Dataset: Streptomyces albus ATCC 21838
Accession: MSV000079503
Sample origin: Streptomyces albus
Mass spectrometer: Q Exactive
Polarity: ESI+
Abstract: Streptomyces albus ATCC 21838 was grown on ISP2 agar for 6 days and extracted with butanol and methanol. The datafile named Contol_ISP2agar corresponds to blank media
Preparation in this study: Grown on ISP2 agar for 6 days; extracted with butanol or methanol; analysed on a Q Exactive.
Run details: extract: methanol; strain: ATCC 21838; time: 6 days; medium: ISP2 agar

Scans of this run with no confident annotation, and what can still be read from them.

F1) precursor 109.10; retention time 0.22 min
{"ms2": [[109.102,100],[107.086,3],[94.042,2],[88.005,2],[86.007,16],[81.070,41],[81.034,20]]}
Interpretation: By mass alone: 107.086 C8H11+, 81.070 C6H9+.

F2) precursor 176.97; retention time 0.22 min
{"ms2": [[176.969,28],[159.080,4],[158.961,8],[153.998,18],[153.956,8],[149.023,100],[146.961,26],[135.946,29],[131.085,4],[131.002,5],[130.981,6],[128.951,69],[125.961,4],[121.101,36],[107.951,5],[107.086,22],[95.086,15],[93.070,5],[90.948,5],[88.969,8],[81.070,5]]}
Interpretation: Reads as inorganic or metal-containing ion. (p = 0.80)

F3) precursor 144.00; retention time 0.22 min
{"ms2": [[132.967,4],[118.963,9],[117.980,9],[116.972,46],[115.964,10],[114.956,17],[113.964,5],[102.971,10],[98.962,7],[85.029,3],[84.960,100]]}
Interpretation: Reads as inorganic or metal-containing ion. (p = 0.80)

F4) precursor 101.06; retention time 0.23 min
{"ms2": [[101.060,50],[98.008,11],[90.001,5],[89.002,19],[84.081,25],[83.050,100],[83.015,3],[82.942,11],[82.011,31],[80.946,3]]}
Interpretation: By mass alone: 83.050 C5H7O+.

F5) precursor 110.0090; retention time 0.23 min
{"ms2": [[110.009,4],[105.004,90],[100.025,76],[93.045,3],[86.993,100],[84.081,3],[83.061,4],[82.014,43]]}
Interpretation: Probably not a sample metabolite as such: magnesium adduct ion, MgC3H4NO2+. (p = 0.97)

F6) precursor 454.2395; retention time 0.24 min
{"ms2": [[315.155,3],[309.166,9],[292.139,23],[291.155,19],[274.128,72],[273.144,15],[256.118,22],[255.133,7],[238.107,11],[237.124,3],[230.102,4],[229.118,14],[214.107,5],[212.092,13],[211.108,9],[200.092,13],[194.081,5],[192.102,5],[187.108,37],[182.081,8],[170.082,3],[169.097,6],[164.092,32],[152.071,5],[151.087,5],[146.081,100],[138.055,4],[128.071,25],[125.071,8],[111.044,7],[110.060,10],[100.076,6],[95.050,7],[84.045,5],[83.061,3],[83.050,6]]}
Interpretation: By mass alone: 146.081 C6H12NO3+, 128.071 C6H10NO2+, 125.071 C6H9N2O+, 111.044 C6H7O2+, 110.060 C6H8NO+, 100.076 C5H10NO+, 95.050 C6H7O+, 84.045 C4H6NO+, 83.050 C5H7O+.

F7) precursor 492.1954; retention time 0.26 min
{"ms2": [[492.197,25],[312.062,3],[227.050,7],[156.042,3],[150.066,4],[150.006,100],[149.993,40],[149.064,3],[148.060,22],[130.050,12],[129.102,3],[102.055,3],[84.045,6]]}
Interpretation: By mass alone: 130.050 C5H8NO3+, 84.045 C4H6NO+.

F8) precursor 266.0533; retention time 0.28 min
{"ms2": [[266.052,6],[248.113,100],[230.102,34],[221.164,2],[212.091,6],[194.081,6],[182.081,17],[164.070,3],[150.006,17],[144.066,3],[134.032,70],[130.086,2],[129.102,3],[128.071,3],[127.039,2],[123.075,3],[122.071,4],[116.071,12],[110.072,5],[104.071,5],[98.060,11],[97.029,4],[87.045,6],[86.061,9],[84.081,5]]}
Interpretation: By mass alone: 116.071 C5H10NO2+, 104.071 C4H10NO2+, 98.060 C5H8NO+, 87.045 C4H7O2+, 86.061 C4H8NO+, 84.081 C5H10N+.

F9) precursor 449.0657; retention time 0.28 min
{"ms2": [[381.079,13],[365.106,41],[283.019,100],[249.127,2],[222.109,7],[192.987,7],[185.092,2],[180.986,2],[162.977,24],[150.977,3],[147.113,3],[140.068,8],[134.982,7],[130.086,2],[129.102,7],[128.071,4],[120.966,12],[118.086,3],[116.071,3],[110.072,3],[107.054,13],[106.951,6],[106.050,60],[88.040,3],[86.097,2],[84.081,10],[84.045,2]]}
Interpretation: By mass alone: 129.102 C6H13N2O+, 106.050 C3H8NO3+, 84.081 C5H10N+.

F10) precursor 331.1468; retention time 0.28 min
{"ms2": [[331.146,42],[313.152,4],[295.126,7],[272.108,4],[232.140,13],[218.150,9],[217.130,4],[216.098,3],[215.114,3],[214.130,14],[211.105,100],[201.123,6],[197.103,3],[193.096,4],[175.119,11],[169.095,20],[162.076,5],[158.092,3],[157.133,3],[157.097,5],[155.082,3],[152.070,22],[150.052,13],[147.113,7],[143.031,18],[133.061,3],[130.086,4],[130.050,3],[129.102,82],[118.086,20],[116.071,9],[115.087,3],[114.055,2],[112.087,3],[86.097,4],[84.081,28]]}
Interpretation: By mass alone: 147.113 C6H15N2O2+, 118.086 C5H12NO2+, 116.071 C5H10NO2+, 84.081 C5H10N+.

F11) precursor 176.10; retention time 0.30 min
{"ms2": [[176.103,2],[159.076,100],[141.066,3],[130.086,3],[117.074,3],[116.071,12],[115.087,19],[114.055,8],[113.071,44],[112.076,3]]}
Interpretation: Not annotated.

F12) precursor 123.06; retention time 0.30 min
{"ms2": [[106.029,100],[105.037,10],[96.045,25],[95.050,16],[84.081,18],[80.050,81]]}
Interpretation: Not annotated.

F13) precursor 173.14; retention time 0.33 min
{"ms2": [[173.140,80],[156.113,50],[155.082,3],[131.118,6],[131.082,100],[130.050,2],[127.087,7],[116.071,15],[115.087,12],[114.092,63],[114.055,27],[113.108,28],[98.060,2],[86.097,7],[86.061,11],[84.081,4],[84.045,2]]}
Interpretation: By mass alone: 156.113 C7H14N3O+, 127.087 C6H11N2O+, 116.071 C5H10NO2+, 115.087 C5H11N2O+, 114.092 C6H12NO+, 113.108 C6H13N2+, 86.097 C5H12N+, 86.061 C4H8NO+.

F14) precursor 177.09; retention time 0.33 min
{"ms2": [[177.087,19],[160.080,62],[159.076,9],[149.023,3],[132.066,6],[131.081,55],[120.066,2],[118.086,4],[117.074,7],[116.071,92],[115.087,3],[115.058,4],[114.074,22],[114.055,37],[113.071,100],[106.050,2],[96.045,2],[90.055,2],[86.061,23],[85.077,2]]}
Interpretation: Unassigned.

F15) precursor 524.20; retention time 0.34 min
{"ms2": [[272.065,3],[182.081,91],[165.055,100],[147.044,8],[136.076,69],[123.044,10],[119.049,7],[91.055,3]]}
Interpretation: By mass alone: 123.044 C7H7O2+.

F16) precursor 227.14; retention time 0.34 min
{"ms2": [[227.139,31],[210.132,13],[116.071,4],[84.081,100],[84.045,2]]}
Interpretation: By mass alone: 84.081 C5H10N+.
